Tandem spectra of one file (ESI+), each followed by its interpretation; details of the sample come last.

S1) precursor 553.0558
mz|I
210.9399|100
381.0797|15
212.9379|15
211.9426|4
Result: Likely inorganic or metal-containing ion. Estimated probability 0.80. tR 0.3 min.

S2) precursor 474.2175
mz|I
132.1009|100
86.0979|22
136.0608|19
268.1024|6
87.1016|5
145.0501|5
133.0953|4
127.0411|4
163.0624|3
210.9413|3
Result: By mass alone: 86.0979 C5H12N+. Commonly read as 86.0979 (leucine or isoleucine immonium), though other structures fit. Formula candidates: C18H36NO13+, score 0.41. tR 0.4 min.

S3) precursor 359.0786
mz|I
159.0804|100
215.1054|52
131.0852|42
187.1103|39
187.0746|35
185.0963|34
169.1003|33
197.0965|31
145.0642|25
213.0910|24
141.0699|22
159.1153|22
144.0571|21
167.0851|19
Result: Likely formula C15H18O8S ([M+H]+, ion C15H19O8S+). Estimated probability 0.85. tR 1.9 min.
Assigned peaks: m/z 131.0852 C10H11+; m/z 141.0699 C11H9+; m/z 145.0642 C10H9O+; m/z 159.0804 C11H11O+; m/z 167.0851 C13H11+; m/z 169.1003 C13H13+; m/z 185.0963 C13H13O+; m/z 187.0746 C12H11O2+; m/z 187.1103 C13H15O+; m/z 197.0965 C14H13O+; m/z 213.0910 C14H13O2+; m/z 215.1054 C14H15O2+

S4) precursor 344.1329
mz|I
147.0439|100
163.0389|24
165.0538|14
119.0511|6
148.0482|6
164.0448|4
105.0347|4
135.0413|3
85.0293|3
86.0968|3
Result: Tentatively Coumaroyl Hexoside, O=C(C=Cc1ccc(O)cc1)OC1OC(CO)C(O)C(O)C1O or a related isomer (C15H18O8, [M+NH4]+). Estimated probability 0.57. tR 2.0 min.
Assigned peaks: m/z 147.0439 C9H7O2+; m/z 163.0389 C9H7O3+; m/z 165.0538 C9H9O3+
Chance of each structure for C15H18O8 [M+NH4]+: 57% Coumaroyl Hexoside, O=C(C=Cc1ccc(O)cc1)OC1OC(CO)C(O)C(O)C1O; 5% O=C(C=Cc1ccccc1O)OC1OC(CO)C(O)C(O)C1O; 4% O=C(C=Cc1ccc(O)cc1)OCC1OC(O)C(O)C(O)C1O; 4% O=C(O)C=Cc1ccc(OC2OC(CO)C(O)C(O)C2O)cc1; 30% none of these

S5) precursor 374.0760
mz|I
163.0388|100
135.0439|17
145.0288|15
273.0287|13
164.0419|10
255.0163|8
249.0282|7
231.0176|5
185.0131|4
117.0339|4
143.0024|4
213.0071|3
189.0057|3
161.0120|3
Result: Formula candidates: C13H17N3O8P+, score 0.13. tR 2.1 min.

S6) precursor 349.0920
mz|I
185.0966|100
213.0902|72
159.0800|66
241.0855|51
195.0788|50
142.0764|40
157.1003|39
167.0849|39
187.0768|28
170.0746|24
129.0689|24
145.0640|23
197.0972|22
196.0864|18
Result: Likely formula C17H16O8 ([M+H]+, ion C17H17O8+). Estimated probability 0.89. tR 3.0 min.
Assigned peaks: m/z 129.0689 C10H9+; m/z 145.0640 C10H9O+; m/z 157.1003 C12H13+; m/z 159.0800 C11H11O+; m/z 167.0849 C13H11+; m/z 185.0966 C13H13O+; m/z 187.0768 C12H11O2+; m/z 197.0972 C14H13O+; m/z 213.0902 C14H13O2+; m/z 241.0855 C15H13O3+
Chance of each structure for C17H16O8 [M+H]+: 14% Lactucin 15-oxalate, C=C1C(=O)OC2C3C(COC(=O)C(=O)O)=CC(=O)C3=C(C)CC(O)C12; 86% none of these

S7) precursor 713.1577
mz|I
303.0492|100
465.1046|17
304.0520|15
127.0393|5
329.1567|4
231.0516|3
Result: Tentatively O=C(O)CC(=O)OCC1OC(Oc2c(-c3ccc(OC4OC(CO)C(O)C(O)C4O)c(O)c3)oc3cc(O)cc(O)c3c2=O)C(O)C(O)C1O or a related isomer (C30H32O20, [M+H]+). Estimated probability 0.53. tR 3.3 min.
Assigned peaks: m/z 127.0393 C6H7O3+; m/z 303.0492 C15H11O7+; m/z 465.1046 C21H21O12+
Chance of each structure for C30H32O20 [M+H]+: 13% O=C(O)CC(=O)OCC1OC(Oc2c(-c3ccc(OC4OC(CO)C(O)C(O)C4O)c(O)c3)oc3cc(O)cc(O)c3c2=O)C(O)C(O)C1O; 87% none of these

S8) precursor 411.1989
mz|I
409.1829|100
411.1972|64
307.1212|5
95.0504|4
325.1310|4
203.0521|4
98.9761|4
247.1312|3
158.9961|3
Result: Tentative composition C19H32NaO8+. tR 3.3 min.

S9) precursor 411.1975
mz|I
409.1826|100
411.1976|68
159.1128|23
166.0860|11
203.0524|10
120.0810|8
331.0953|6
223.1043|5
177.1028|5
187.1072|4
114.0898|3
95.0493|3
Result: Tentative composition C19H32NaO8+. This ion alone may not settle the call. tR 3.3 min.

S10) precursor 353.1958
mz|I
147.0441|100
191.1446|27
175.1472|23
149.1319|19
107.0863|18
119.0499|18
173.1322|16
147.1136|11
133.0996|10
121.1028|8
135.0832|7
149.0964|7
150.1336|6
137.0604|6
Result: Ion formula C19H29O6+; adduct and structure open. A better scan would help confirm this. Estimated probability 0.98. tR 3.4 min.
Assigned peaks: m/z 107.0863 C8H11+; m/z 119.0499 C8H7O+; m/z 137.0604 C8H9O2+; m/z 147.0441 C9H7O2+; m/z 149.0964 C10H13O+; m/z 149.1319 C11H17+; m/z 173.1322 C13H17+; m/z 175.1472 C13H19+; m/z 191.1446 C13H19O+

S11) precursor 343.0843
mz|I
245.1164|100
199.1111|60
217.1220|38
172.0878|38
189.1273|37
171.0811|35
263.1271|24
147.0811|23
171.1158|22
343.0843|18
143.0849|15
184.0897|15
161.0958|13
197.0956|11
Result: Likely formula C15H18O7S ([M+H]+, ion C15H19O7S+). Estimated probability 0.90. tR 3.7 min.
Assigned peaks: m/z 143.0849 C11H11+; m/z 147.0811 C10H11O+; m/z 161.0958 C11H13O+; m/z 171.0811 C12H11O+; m/z 171.1158 C13H15+; m/z 189.1273 C13H17O+; m/z 197.0956 C14H13O+; m/z 199.1111 C14H15O+; m/z 217.1220 C14H17O2+; m/z 245.1164 C15H17O3+ loss of H2O4S; m/z 263.1271 C15H19O4+ loss of SO3; m/z 343.0843 precursor
Chance of each structure for C15H18O7S [M+H]+: 13% 8-deacetylmatricarin-8-sulfate, CC1=CC(=O)C2=C(C)CC(OS(=O)(=O)O)C3C(C)C(=O)OC3C12; 87% none of these

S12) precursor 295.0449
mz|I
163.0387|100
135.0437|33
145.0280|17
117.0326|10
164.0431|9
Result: Ion formula C13H11O8+; adduct and structure open. Estimated probability 1.00. tR 3.7 min.
Assigned peaks: m/z 117.0326 C8H5O+; m/z 135.0437 C8H7O2+; m/z 145.0280 C9H5O2+; m/z 163.0387 C9H7O3+
Chance of each structure: 30% caftaric acid, O=C(C=Cc1ccc(O)c(O)c1)OC(C(=O)O)C(O)C(=O)O as [M+H-H2O]+; 8% O=C(O)C=C(OC(=O)C=Cc1ccc(O)c(O)c1)C(=O)O as [M+H]+ (in silico); 62% none of these

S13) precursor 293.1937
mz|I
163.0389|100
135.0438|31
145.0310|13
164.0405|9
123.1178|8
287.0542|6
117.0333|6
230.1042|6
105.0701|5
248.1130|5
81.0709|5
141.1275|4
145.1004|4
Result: By mass alone: 123.1178 C9H15+, 105.0701 C8H9+, 81.0709 C6H9+. tR 4.2 min.

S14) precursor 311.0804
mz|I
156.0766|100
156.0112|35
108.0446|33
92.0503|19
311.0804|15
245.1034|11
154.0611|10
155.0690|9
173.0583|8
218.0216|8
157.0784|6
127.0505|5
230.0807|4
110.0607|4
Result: Likely Sulfadimethoxine, COc1cc(NS(=O)(=O)c2ccc(N)cc2)nc(OC)n1 (C12H14N4O4S, [M+H]+). Likely class: Benzene and substituted derivatives. Estimated probability 0.79. tR 4.4 min.
Assigned peaks: m/z 92.0503 C6H6N+ (piece *c1ccc(N)cc1); m/z 108.0446 C6H6NO+; m/z 127.0505 C5H7N2O2+; m/z 154.0611 C6H8N3O2+ (piece *Nc1cc(OC)nc(OC)n1); m/z 156.0112 C6H6NO2S+ (piece *S(=O)(=O)c1ccc(N)cc1); m/z 156.0766 C6H10N3O2+ (piece *Nc1cc(OC)nc(OC)n1); m/z 245.1034 C12H13N4O2+ loss of H2O2S; m/z 311.0804 precursor
Chance of each structure for C12H14N4O4S [M+H]+: 79% Sulfadimethoxine, COc1cc(NS(=O)(=O)c2ccc(N)cc2)nc(OC)n1; 9% sulphamoprine, COc1cc(OC)nc(NS(=O)(=O)c2ccc(N)cc2)n1; 5% Sulfadoxine, COc1ncnc(NS(=O)(=O)c2ccc(N)cc2)c1OC; 7% none of these

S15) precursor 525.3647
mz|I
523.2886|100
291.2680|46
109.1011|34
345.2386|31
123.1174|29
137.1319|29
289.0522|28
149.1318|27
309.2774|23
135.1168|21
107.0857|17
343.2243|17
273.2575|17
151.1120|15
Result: By mass alone: 135.1168 C10H15+, 123.1174 C9H15+, 109.1011 C8H13+, 107.0857 C8H11+. tR 4.4 min.

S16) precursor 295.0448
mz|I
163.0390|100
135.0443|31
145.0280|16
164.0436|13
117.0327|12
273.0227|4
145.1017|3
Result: Ion formula C13H11O8+; adduct and structure open. Estimated probability 1.00. tR 4.4 min.
Assigned peaks: m/z 117.0327 C8H5O+; m/z 135.0443 C8H7O2+; m/z 145.0280 C9H5O2+; m/z 163.0390 C9H7O3+
Chance of each structure: 30% caftaric acid, O=C(C=Cc1ccc(O)c(O)c1)OC(C(=O)O)C(O)C(=O)O as [M+H-H2O]+; 8% O=C(O)C=C(OC(=O)C=Cc1ccc(O)c(O)c1)C(=O)O as [M+H]+ (in silico); 62% none of these

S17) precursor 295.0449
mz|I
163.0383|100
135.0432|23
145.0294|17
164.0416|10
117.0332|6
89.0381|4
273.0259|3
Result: Ion formula C13H11O8+; adduct and structure open. Estimated probability 1.00. tR 4.5 min.
Assigned peaks: m/z 117.0332 C8H5O+; m/z 135.0432 C8H7O2+; m/z 145.0294 C9H5O2+; m/z 163.0383 C9H7O3+
Chance of each structure: 30% caftaric acid, O=C(C=Cc1ccc(O)c(O)c1)OC(C(=O)O)C(O)C(=O)O as [M+H-H2O]+; 8% O=C(O)C=C(OC(=O)C=Cc1ccc(O)c(O)c1)C(=O)O as [M+H]+ (in silico); 62% none of these

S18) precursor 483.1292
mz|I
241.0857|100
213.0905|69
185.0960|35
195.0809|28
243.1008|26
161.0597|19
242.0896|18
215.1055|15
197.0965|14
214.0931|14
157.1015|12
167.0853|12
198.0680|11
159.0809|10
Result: Likely lactucopicrin, C=C1C(=O)OC2C3C(COC(=O)C(=O)O)=CC(=O)C3=C(C)CC(OC(=O)Cc3ccc(O)cc3)C12 or a close isomer (C25H22O10, [M+H]+). Estimated probability 0.80. tR 4.5 min.
Assigned peaks: m/z 157.1015 C12H13+; m/z 159.0809 C11H11O+; m/z 161.0597 C10H9O2+; m/z 167.0853 C13H11+; m/z 185.0960 C13H13O+; m/z 195.0809 C14H11O+; m/z 197.0965 C14H13O+; m/z 213.0905 C14H13O2+; m/z 215.1055 C14H15O2+; m/z 241.0857 C15H13O3+; m/z 243.1008 C15H15O3+
Chance of each structure for C25H22O10 [M+H]+: 48% lactucopicrin, C=C1C(=O)OC2C3C(COC(=O)C(=O)O)=CC(=O)C3=C(C)CC(OC(=O)Cc3ccc(O)cc3)C12; 52% none of these

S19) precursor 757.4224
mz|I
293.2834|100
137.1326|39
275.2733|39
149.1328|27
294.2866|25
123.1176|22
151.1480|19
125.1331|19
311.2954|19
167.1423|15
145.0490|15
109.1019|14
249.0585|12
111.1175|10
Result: By mass alone: 151.1480 C11H19+, 149.1328 C11H17+, 137.1326 C10H17+, 125.1331 C9H17+, 123.1176 C9H15+, 111.1175 C8H15+, 109.1019 C8H13+. Formula candidates: C35H65O17+, score 0.26. tR 4.6 min.

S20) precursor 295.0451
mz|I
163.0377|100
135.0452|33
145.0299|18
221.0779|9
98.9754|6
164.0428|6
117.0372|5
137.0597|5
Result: Ion formula C13H11O8+; adduct and structure open. Estimated probability 1.00. tR 4.9 min.
Assigned peaks: m/z 135.0452 C8H7O2+; m/z 163.0377 C9H7O3+
Chance of each structure: 30% caftaric acid, O=C(C=Cc1ccc(O)c(O)c1)OC(C(=O)O)C(O)C(=O)O as [M+H-H2O]+; 8% O=C(O)C=C(OC(=O)C=Cc1ccc(O)c(O)c1)C(=O)O as [M+H]+ (in silico); 62% none of these

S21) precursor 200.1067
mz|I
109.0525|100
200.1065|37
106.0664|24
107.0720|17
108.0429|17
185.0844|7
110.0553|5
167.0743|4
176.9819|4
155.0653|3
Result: Tentatively 3-(4-methylanilino)phenol, Cc1ccc(Nc2cccc(O)c2)cc1 or a related isomer (C13H13NO, [M+H]+). Estimated probability 0.51. tR 5.6 min.
Assigned peaks: m/z 106.0664 C7H8N+ loss of C6H6O; m/z 200.1065 precursor

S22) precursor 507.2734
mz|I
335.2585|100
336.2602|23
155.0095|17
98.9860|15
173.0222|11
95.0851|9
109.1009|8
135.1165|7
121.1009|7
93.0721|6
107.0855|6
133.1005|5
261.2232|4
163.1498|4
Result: Probably LPG 18:3, C24H43O9P, as [M+H]+. Estimated probability 0.74. tR 6.6 min.
Assigned peaks: m/z 95.0851 C7H11+; m/z 107.0855 C8H11+; m/z 109.1009 C8H13+; m/z 121.1009 C9H13+; m/z 133.1005 C10H13+; m/z 135.1165 C10H15+; m/z 155.0095 C3H8O5P+; m/z 261.2232 C18H29O+; m/z 335.2585 C21H35O3+

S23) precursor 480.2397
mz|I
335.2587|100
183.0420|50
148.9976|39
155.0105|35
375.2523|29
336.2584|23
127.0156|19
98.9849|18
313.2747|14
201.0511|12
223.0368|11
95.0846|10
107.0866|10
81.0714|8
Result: By mass alone: 107.0866 C8H11+. tR 7.2 min.

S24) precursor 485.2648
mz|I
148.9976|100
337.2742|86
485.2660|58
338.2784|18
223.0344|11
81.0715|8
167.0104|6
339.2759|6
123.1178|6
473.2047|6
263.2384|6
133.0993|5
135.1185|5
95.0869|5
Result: Tentatively CCCCCC=CCC=CCCCCCCCC(=O)OCC(O)COP(=O)(O)OCC or a related isomer (C23H43O7P, [M+Na]+). Estimated probability 0.52. tR 7.4 min.
Assigned peaks: m/z 95.0869 C7H11+; m/z 123.1178 C9H15+; m/z 148.9976 C2H7NaO4P+; m/z 223.0344 C5H13NaO6P+; m/z 263.2384 C18H31O+; m/z 485.2660 precursor
Chance of each structure for C23H43O7P [M+Na]+: 35% CCCCCC=CCC=CCCCCCCCC(=O)OCC(O)COP(=O)(O)OCC; 7% CCCCCC=CCC=CCCCCCCCC(=O)OCC(O)COP(=O)(OC)OC (in silico); 58% none of these

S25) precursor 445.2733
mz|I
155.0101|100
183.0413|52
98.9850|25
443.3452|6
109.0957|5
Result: Tentative composition C23H42O6P+. This ion alone may not settle the call. Estimated probability 0.63. tR 7.4 min.
Assigned peaks: m/z 98.9850 H4O4P+; m/z 155.0101 C3H8O5P+; m/z 183.0413 C5H12O5P+

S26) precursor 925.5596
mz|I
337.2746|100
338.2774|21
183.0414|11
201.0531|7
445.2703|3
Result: Tentatively CCCCCC=CCC=CCCCCCCCC(=O)OCC(O)COP(=O)(O)OCC or a related isomer (C23H43O7P, [2M+H]+). This ion alone may not settle the call. Estimated probability 0.51. tR 7.5 min.
Assigned peaks: m/z 183.0414 C5H12O5P+; m/z 337.2746 C21H37O3+

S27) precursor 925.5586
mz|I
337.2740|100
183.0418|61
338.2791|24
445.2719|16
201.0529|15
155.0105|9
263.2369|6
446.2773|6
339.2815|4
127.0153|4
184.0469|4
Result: Tentative composition C46H87O14P2+. This ion alone may not settle the call. Estimated probability 0.71. tR 7.6 min.
Assigned peaks: m/z 127.0153 C2H8O4P+; m/z 155.0105 C3H8O5P+; m/z 183.0418 C5H12O5P+; m/z 201.0529 C5H14O6P+; m/z 263.2369 C18H31O+; m/z 337.2740 C21H37O3+

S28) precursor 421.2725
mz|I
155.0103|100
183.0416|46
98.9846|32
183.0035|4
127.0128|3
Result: Tentative composition C21H42O6P+. Estimated probability 0.58. tR 7.8 min.
Assigned peaks: m/z 98.9846 H4O4P+; m/z 155.0103 C3H8O5P+; m/z 183.0416 C5H12O5P+

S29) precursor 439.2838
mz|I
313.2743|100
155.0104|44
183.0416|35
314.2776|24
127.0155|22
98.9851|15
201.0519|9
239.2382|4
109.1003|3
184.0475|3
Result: Tentatively CCCCCCCCCCCCCCCC(=O)OCC(O)COP(=O)(O)OCC or a related isomer (C21H43O7P, [M+H]+). Estimated probability 0.69. tR 7.8 min.
Assigned peaks: m/z 98.9851 H4O4P+; m/z 127.0155 C2H8O4P+; m/z 155.0104 C3H8O5P+; m/z 183.0416 C5H12O5P+; m/z 201.0519 C5H14O6P+; m/z 313.2743 C19H37O3+
Chance of each structure for C21H43O7P [M+H]+: 69% CCCCCCCCCCCCCCCC(=O)OCC(O)COP(=O)(O)OCC; 7% CCCCCCCCCCCCCCCC(=O)OCC(O)COP(=O)(OC)OC; 24% none of these

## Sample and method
Source given for the study: food metagenome
Instrument: maXis
Preparation in this study: Standard ethanol extraction; C18 reversed-phase UHPLC; Bruker maXis Impact Q-TOF, positive polarity LC-MS/MS.
Method: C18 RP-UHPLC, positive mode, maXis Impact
Material: heirloom lettuce
Extract: ethanol
Treatment: raw
Study: GFOP - Food - Plate12 fruit vegetable
Keywords: Global FoodOmics, food, fruit, vegetable, GFOP, metabolome
Repository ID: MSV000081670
